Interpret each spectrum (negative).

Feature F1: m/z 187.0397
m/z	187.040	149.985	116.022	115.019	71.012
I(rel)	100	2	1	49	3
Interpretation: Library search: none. Tentative formulas, best first: C11H7O3-, score 0.20. It comes off at 238 s. CE 35.

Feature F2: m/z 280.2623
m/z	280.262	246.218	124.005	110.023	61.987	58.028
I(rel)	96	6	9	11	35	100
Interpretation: Ion formula probably C18H34NO-. A better scan would help confirm this. Some main peaks are unassigned, so the spectrum may be mixed. It comes off at 241 s. CE 35.

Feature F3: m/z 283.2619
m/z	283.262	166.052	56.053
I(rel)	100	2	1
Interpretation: Composition C18H35O2-; not identified further. A better scan would help confirm this. It comes off at 244 s. CE 35.

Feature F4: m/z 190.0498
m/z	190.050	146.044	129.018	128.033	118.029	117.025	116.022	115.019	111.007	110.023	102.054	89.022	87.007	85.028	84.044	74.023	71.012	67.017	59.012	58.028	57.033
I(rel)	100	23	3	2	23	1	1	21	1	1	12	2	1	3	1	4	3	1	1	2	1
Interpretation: C10H8NO3-; most likely C10H9NO3 as [M-H]-. No structure assigned. It comes off at 247 s. CE 35.

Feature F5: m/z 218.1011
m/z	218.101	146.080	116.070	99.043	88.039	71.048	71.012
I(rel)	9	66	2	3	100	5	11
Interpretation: Best structure, with high confidence: pantothenic acid, CC(C)(CO)C(O)C(=O)NCCC(=O)O (C9H17NO5, [M-H]-). It comes off at 254 s. CE 35.

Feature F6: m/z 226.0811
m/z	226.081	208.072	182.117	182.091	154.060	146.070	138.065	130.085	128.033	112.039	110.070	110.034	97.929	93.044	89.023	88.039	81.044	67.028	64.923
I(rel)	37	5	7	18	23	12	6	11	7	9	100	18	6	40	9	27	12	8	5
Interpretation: C9H12N3O4-; most likely C9H13N3O4 as [M-H]-. No structure assigned. It comes off at 257 s. CE 35.

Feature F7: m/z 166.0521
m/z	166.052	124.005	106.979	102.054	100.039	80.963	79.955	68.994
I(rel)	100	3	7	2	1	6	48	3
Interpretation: Reads as inorganic or metal-containing ion. A better scan would help confirm this. Estimated probability 0.78. It comes off at 257 s. CE 35.

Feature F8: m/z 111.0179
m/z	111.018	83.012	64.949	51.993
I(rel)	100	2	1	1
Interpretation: Reads as inorganic or metal-containing ion. A better scan would help confirm this. Estimated probability 0.78. It comes off at 261 s. CE 35.

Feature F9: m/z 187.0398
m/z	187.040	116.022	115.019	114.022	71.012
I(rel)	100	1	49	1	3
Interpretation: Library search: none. Tentative formulas, best first: C11H7O3-, score 0.32. It comes off at 267 s. CE 35.

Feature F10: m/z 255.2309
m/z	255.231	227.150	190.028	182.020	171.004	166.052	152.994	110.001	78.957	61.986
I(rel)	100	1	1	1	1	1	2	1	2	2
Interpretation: Ion formula probably C16H31O2-. It comes off at 274 s. CE 35.

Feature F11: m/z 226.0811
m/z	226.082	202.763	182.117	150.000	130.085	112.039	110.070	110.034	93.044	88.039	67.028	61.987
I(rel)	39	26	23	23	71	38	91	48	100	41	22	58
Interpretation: Ion formula probably C9H12N3O4-. A better scan would help confirm this. It comes off at 283 s. CE 35.

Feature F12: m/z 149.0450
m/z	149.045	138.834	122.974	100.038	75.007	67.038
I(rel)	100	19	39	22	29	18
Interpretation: Ion formula probably C5H9O5-. It comes off at 289 s. CE 35.

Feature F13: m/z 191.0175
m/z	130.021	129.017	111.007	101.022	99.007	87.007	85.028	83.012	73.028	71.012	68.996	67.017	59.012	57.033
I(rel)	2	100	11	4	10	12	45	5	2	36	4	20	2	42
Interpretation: Composition C6H7O7-; not identified further. Some main peaks are unassigned, so the spectrum may be mixed. It comes off at 292 s. CE 35.

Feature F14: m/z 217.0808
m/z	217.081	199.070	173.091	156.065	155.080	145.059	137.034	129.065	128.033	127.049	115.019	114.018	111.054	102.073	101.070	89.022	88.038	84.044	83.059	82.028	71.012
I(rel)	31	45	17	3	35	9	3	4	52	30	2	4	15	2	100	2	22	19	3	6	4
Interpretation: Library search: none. No confident formula. Mass differences fit H2O to 199.070, CO2 to 173.091, C5H7NO3 to 88.038. It comes off at 293 s. CE 35.

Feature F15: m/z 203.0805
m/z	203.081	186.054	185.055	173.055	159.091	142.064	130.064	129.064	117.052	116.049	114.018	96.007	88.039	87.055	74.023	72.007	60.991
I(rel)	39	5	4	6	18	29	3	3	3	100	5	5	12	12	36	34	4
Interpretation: Ion formula probably C11H11N2O2-. The call may need more than this one scan. Some main peaks are unassigned, so the spectrum may be mixed. It comes off at 296 s. CE 35.

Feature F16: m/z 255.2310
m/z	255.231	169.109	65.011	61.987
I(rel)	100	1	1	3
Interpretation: Ion formula probably C16H31O2-. It comes off at 299 s. CE 35.

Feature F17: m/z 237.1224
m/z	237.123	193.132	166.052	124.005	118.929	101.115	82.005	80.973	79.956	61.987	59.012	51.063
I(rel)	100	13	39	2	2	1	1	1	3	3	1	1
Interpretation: Ion formula probably C12H17N2O3-. A better scan would help confirm this. It comes off at 305 s. CE 35.

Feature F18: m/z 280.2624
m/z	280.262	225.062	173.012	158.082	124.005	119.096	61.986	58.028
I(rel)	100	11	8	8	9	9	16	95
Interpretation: Ion formula probably C18H34NO-. Some main peaks are unassigned, so the spectrum may be mixed. It comes off at 308 s. CE 35.

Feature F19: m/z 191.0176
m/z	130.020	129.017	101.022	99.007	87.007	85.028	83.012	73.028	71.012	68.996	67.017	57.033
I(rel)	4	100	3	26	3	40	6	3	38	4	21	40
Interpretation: Composition C6H7O7-; not identified further. Some main peaks are unassigned, so the spectrum may be mixed. It comes off at 320 s. CE 35.

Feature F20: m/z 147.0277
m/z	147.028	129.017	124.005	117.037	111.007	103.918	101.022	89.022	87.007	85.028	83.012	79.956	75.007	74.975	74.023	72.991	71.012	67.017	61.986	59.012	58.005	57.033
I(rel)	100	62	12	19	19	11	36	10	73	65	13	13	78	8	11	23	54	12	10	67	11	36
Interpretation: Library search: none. No confident formula. Mass differences fit H2O to 129.017, 2 H2O to 111.007, CH2O2 to 101.022, C2H4O2 to 87.007. It comes off at 336 s. CE 35.

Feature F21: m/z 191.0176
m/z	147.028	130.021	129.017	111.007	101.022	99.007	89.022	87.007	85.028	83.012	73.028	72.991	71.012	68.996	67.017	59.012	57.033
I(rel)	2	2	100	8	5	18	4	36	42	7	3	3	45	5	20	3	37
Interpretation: Composition C6H7O7-; not identified further. Some main peaks are unassigned, so the spectrum may be mixed. It comes off at 349 s. CE 35.

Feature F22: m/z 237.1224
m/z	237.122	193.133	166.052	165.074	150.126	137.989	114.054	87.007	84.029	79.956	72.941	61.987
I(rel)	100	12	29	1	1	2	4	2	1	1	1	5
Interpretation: Ion formula probably C12H17N2O3-. A better scan would help confirm this. It comes off at 355 s. CE 35.

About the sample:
Sample origin: Mus musculus
Acquired on: Thermo Q Exactive Orbitrap
Study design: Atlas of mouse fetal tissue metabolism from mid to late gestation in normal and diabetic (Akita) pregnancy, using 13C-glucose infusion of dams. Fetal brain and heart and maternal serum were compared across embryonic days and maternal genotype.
Run details: time: embryonic day 15; genotype: Akita diabetic dam; material: fetal brain; health: diabetic pregnancy (hyperglycemic); treatment: 13C-glucose infusion of dam for 3 hours
Dataset: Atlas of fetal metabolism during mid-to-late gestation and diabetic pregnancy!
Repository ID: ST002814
